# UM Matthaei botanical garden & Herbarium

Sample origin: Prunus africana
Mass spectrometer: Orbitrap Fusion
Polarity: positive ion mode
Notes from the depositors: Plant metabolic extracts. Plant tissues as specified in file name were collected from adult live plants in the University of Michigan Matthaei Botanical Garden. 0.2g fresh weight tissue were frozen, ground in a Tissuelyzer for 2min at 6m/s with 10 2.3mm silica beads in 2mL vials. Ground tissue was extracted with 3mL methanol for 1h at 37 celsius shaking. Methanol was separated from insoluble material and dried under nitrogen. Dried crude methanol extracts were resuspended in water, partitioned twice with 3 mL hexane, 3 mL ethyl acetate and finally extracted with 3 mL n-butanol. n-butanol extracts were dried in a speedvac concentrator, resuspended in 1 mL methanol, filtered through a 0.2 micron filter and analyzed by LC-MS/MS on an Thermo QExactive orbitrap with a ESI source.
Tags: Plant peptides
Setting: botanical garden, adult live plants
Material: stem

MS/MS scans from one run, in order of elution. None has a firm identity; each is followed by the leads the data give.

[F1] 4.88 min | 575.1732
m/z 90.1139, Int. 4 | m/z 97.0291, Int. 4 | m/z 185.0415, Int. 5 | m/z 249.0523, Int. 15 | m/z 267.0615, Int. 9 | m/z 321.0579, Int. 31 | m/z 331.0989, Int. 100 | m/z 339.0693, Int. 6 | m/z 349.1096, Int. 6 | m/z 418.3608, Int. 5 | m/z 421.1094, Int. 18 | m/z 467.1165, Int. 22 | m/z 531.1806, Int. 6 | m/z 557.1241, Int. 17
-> Composition C26H32NaO13+; not identified further.

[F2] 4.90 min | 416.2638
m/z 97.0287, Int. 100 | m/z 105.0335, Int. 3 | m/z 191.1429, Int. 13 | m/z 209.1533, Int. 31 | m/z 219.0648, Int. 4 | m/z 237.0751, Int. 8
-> Tentative composition C21H38NO7+. Confidence 0.51.
Assigned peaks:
  209.1533 = C13H21O2+
  191.1429 = C13H19O+
  97.0287 = C5H5O2+

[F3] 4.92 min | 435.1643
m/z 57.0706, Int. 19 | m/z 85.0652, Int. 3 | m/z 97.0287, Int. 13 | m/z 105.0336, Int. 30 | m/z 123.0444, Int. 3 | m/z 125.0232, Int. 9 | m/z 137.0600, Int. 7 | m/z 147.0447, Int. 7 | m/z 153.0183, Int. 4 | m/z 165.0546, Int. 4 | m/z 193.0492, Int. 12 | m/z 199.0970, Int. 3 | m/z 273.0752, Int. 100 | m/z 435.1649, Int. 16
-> Tentative composition C22H27O9+. This scan alone may not settle the call. Confidence 0.74.
Assigned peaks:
  435.1649 = C22H27O9+ (precursor)
  273.0752 = C15H13O5+
  193.0492 = C10H9O4+
  147.0447 = C9H7O2+
  137.0600 = C8H9O2+
  125.0232 = C6H5O3+
  105.0336 = C7H5O+
  97.0287 = C5H5O2+
  57.0706 = C4H9+

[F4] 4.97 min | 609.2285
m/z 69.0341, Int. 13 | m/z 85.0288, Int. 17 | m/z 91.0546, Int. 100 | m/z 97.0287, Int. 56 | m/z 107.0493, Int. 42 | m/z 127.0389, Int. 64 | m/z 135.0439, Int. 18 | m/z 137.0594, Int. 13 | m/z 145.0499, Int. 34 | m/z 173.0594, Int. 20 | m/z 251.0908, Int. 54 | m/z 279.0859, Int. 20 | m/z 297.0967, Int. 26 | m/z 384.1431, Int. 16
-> C31H38NaO11+; most likely C31H38O11 as [M+Na]+. No structure assigned. This scan alone may not settle the call. Confidence 0.88.
Assigned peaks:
  384.1431 = C18H24O9+•
  297.0967 = C14H17O7+
  279.0859 = C14H15O6+
  251.0908 = C13H15O5+
  173.0594 = C11H9O2+
  145.0499 = C6H9O4+
  137.0594 = C8H9O2+
  135.0439 = C8H7O2+
  127.0389 = C6H7O3+
  107.0493 = C7H7O+
  97.0287 = C5H5O2+
  91.0546 = C7H7+
  85.0288 = C4H5O2+
  69.0341 = C4H5O+

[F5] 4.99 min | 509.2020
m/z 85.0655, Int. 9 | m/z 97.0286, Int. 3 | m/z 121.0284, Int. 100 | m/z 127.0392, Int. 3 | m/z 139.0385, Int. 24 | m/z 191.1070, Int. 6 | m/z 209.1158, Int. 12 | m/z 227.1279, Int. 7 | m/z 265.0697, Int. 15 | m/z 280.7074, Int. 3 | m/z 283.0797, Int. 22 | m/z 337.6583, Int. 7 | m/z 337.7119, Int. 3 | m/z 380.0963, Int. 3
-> C25H33O11+; most likely C25H32O11 as [M+H]+. No structure assigned. Confidence 0.86.
Assigned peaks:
  227.1279 = C12H19O4+
  191.1070 = C12H15O2+
  139.0385 = C7H7O3+
  121.0284 = C7H5O2+
  85.0655 = C5H9O+
Possible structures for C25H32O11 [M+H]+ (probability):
  O=C(O)CC1CCC(=O)C1CC=CCCOC1OC(COC(=O)c2ccc(O)cc2)C(O)C(O)C1O (in silico) (0.17)
  none of these (0.83)

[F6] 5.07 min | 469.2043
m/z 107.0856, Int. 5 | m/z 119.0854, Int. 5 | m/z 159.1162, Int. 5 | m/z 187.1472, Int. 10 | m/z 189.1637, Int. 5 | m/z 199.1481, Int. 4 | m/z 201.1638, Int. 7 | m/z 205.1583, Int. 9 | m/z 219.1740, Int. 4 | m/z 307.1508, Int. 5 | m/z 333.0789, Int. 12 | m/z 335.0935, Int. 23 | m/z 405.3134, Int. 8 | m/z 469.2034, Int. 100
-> C21H34NaO10+; most likely C21H34O10 as [M+Na]+. No structure assigned. Confidence 0.97.
Assigned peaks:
  469.2034 = C21H34NaO10+ (precursor)
  333.0789 = C11H18NaO10+
  307.1508 = C15H24NaO5+
  219.1740 = C15H23O+
  205.1583 = C14H21O+
  201.1638 = C15H21+
  199.1481 = C15H19+
  189.1637 = C14H21+
  159.1162 = C12H15+
  119.0854 = C9H11+
  107.0856 = C8H11+

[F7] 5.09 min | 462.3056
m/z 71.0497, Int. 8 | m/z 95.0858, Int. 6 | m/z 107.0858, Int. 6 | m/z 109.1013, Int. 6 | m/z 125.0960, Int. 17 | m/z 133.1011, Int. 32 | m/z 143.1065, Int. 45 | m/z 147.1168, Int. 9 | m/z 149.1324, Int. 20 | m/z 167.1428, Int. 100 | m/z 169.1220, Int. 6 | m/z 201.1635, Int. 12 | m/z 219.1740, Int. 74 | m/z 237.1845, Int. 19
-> C23H44NO8+; most likely C23H40O8 as [M+NH4]+. No structure assigned. Confidence 0.81.
Assigned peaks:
  237.1845 = C15H25O2+
  219.1740 = C15H23O+
  201.1635 = C15H21+
  169.1220 = C10H17O2+
  167.1428 = C11H19O+
  149.1324 = C11H17+
  147.1168 = C11H15+
  143.1065 = C8H15O2+
  133.1011 = C10H13+
  125.0960 = C8H13O+
  109.1013 = C8H13+
  107.0858 = C8H11+
  95.0858 = C7H11+
  71.0497 = C4H7O+

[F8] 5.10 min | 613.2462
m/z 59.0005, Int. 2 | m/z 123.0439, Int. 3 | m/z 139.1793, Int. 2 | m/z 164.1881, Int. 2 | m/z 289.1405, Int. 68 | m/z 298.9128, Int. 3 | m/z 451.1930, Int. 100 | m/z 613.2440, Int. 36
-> Tentative composition C27H42NaO14+. Confidence 0.71.
Assigned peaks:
  613.2440 = C27H42NaO14+ (precursor)
  451.1930 = C21H32NaO9+
  289.1405 = C15H22NaO4+
